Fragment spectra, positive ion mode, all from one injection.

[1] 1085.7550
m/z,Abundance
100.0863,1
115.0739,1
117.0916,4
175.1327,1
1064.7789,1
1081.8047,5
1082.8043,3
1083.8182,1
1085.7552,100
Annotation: Best ion formula, uncertain: C54H110NaO19+. This ion alone may not settle the call. Observed at 7.0 min.

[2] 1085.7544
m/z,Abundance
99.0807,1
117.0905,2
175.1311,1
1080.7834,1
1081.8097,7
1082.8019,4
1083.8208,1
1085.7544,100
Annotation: Best ion formula, uncertain: C54H110NaO19+. This ion alone may not settle the call. Observed at 7.0 min.

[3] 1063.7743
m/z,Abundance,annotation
117.0907,100,C6H13O2+
118.0938,12,
175.1327,79,C9H19O3+
176.1357,12,
233.1741,48,C12H25O4+
291.2153,21,C15H31O5+
349.2578,22,C18H37O6+
407.2997,19,C21H43O7+
465.3445,20,
1063.7727,35,C54H111O19+ precursor
Annotation: [M+H]+ of C54H110O19; a weak lead is CC(O)COC(C)COC(C)COC(C)COC(C)COC(C)COC(C)COC(C)COC(C)COC(C)COC(C)COC(C)COC(C)COC(C)COC(C)COC(C)COC(C)COC(C)CO or something close to it. Class: Organooxygen compounds. Observed at 7.0 min.
Possible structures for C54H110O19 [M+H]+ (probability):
0.24 CC(O)COC(C)COC(C)COC(C)COC(C)COC(C)COC(C)COC(C)COC(C)COC(C)COC(C)COC(C)COC(C)COC(C)COC(C)COC(C)COC(C)COC(C)CO
0.76 something else

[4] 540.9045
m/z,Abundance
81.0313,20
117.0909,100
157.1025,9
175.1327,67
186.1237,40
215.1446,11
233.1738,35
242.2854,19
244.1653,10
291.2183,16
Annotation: Unknown. Observed at 7.0 min.

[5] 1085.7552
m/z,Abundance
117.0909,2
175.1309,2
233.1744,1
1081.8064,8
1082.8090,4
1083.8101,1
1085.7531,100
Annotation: Best ion formula, uncertain: C54H110NaO19+. This ion alone may not settle the call. Observed at 7.0 min.

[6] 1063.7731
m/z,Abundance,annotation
117.0912,100,C6H13O2+
175.1332,69,C9H19O3+
233.1742,45,C12H25O4+
291.2166,34,C15H31O5+
349.2572,13,C18H37O6+
407.2986,10,C21H43O7+
465.3416,17,C24H49O8+
523.3844,11,
581.4261,10,
1063.7706,36,C54H111O19+ precursor
Annotation: [M+H]+ of C54H110O19; a weak lead is CC(O)COC(C)COC(C)COC(C)COC(C)COC(C)COC(C)COC(C)COC(C)COC(C)COC(C)COC(C)COC(C)COC(C)COC(C)COC(C)COC(C)COC(C)CO or something close to it. Class: Organooxygen compounds. Observed at 7.0 min.
Possible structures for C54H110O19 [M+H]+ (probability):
0.24 CC(O)COC(C)COC(C)COC(C)COC(C)COC(C)COC(C)COC(C)COC(C)COC(C)COC(C)COC(C)COC(C)COC(C)COC(C)COC(C)COC(C)COC(C)CO
0.76 something else

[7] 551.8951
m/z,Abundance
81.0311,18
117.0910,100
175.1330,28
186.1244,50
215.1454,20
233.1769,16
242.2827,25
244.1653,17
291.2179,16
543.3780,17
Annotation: Low-mass fragments fit 117.0910 C6H13O2+. Observed at 7.0 min.

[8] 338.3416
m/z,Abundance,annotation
81.0702,7,C6H9+
83.0855,5,C6H11+
95.0852,3,C7H11+
97.1017,5,C7H13+
111.1168,5,C8H15+
114.0917,6,C6H12NO+
121.1010,6,C9H13+
303.3047,5,C22H39+
321.3141,18,C22H41O+
338.3413,100,C22H44NO+ precursor
Annotation: Tentatively the lipid FA 22:1 amide (C22H43NO, [M+H]+). Observed at 7.0 min.

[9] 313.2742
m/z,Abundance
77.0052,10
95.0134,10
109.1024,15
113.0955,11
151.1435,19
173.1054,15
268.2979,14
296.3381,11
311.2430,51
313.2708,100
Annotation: Best ion formula, uncertain: C19H37O3+. A better scan would help confirm this. Observed at 7.1 min.

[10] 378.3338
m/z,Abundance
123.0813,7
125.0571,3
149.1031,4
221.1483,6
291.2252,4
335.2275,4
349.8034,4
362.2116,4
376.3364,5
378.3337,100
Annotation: Best ion formula, uncertain: C24H44NO2+. A better scan would help confirm this. Observed at 7.1 min.

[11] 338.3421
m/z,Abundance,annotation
83.0855,6,C6H11+
97.1019,5,C7H13+
111.1168,5,C8H15+
114.0917,4,C6H12NO+
121.1013,4,C9H13+
128.1054,4,
135.1159,4,C10H15+
303.3056,7,C22H39+
321.3167,18,
338.3422,100,C22H44NO+ precursor
Annotation: Tentatively the lipid FA 22:1 amide (C22H43NO, [M+H]+). Observed at 7.1 min.

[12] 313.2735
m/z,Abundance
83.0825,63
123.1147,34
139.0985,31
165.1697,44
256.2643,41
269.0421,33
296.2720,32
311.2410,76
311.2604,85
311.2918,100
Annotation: Unknown. Observed at 7.1 min.

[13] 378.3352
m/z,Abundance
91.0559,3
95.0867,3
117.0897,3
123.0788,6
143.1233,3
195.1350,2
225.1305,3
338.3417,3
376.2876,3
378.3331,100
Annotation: Best ion formula, uncertain: C24H44NO2+. A better scan would help confirm this. Observed at 7.1 min.

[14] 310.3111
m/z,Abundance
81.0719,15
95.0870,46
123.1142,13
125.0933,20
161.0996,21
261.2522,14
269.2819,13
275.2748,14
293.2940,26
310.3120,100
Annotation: Best ion formula, uncertain: C20H40NO+. Observed at 7.1 min.

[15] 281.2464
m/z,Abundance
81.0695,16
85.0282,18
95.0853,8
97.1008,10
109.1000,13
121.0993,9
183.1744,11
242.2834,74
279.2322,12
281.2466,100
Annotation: Composition C18H33O2+; not identified further. A better scan would help confirm this. Observed at 7.1 min.

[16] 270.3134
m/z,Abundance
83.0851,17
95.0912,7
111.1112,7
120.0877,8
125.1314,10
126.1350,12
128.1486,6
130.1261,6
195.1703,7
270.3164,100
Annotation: Composition C18H40N+; not identified further. A better scan would help confirm this. Observed at 7.1 min.

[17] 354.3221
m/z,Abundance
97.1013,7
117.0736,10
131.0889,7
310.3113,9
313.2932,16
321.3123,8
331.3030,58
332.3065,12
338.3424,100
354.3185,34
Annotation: Low-mass fragments fit 97.1013 C7H13+. Observed at 7.1 min.

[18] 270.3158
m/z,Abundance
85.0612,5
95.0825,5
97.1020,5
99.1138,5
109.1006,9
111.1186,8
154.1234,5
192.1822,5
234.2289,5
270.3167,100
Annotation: Composition C18H40N+; not identified further. Observed at 7.1 min.

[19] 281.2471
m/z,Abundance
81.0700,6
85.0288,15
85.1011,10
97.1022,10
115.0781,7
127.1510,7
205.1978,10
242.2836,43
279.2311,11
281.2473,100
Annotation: Best ion formula, uncertain: C18H33O2+. Observed at 7.1 min.

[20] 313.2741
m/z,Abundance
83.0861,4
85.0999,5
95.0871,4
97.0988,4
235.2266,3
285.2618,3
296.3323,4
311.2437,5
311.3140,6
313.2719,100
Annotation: Best ion formula, uncertain: C19H37O3+. Observed at 7.1 min.

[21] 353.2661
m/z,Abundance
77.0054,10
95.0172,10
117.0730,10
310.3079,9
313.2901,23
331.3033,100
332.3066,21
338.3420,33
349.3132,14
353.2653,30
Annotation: Composition C19H38NaO4+; not identified further. This ion alone may not settle the call. Much of the strong signal is not assigned to this ion. Observed at 7.1 min.

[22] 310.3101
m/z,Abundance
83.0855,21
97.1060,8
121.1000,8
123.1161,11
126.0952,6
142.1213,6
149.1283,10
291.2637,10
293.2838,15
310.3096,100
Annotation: Best ion formula, uncertain: C20H40NO+. Observed at 7.1 min.

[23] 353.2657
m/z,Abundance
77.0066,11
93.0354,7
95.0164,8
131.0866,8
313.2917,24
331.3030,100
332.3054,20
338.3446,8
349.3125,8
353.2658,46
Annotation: Composition C19H38NaO4+; not identified further. This ion alone may not settle the call. Much of the strong signal is not assigned to this ion. Observed at 7.2 min.

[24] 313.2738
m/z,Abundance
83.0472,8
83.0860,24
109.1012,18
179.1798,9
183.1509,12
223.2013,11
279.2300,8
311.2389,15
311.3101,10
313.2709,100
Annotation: Best ion formula, uncertain: C19H37O3+. Observed at 7.2 min.

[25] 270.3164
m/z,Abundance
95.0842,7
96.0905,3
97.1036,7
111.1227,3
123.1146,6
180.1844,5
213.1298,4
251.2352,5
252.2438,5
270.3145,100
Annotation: Composition C18H40N+; not identified further. A better scan would help confirm this. Observed at 7.2 min.

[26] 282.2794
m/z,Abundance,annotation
83.0863,9,C6H11+
85.0276,29,
109.1008,18,C8H13+
111.1164,7,C8H15+
121.1010,9,C9H13+
225.2238,9,
242.2852,59,
247.2404,15,C18H31+
265.2503,21,C18H33O+
282.2800,100,C18H36NO+ precursor
Annotation: Likely the lipid FA 18:1 amide (C18H35NO, [M+H]+). Observed at 7.2 min.

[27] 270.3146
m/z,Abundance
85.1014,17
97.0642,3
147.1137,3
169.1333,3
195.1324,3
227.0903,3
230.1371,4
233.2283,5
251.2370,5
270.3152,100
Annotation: Composition C18H40N+; not identified further. Observed at 7.2 min.

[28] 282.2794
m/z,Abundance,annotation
85.0292,11,
95.0850,9,C7H11+
97.1014,8,C7H13+
109.1019,9,C8H13+
135.1158,9,C10H15+
225.2202,11,C15H29O+
242.2846,39,
247.2432,11,
265.2513,16,C18H33O+
282.2804,100,C18H36NO+ precursor
Annotation: Ion C18H36NO+, likely [M+H]+ of C18H35NO; structure open. Observed at 7.2 min.

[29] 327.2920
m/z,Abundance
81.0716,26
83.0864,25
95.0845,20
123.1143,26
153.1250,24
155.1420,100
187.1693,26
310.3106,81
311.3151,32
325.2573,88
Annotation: Low-mass fragments fit 83.0864 C6H11+. Observed at 7.2 min.

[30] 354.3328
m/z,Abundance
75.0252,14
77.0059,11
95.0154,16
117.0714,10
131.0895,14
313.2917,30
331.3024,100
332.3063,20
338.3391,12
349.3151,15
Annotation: Unknown. Observed at 7.2 min.

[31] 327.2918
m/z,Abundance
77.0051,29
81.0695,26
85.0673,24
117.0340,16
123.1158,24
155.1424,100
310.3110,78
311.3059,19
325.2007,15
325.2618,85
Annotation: Low-mass fragments fit 123.1158 C9H15+, 81.0695 C6H9+. Observed at 7.2 min.

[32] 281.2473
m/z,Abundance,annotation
81.0721,8,
83.0856,7,C6H11+
85.0291,37,C4H5O2+
97.1006,8,C7H13+
151.1484,8,C11H19+
223.2064,7,C15H27O+
225.2229,11,
242.2863,21,
247.2414,10,
281.2476,100,C18H33O2+ precursor
Annotation: Best ion formula, uncertain: C18H33O2+. Observed at 7.2 min.

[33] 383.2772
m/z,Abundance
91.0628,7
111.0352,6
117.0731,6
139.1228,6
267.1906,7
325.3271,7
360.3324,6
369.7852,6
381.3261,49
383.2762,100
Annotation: Best ion formula, uncertain: C22H39O5+. A better scan would help confirm this. Observed at 7.2 min.

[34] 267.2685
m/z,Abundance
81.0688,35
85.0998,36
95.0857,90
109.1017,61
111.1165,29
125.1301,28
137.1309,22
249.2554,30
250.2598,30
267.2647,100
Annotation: Low-mass fragments fit 111.1165 C8H15+, 109.1017 C8H13+, 95.0857 C7H11+. Observed at 7.3 min.

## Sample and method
Instrument: maXis
Study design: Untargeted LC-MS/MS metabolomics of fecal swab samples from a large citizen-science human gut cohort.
Run type: blank
Study: AmericanGut3K dataset
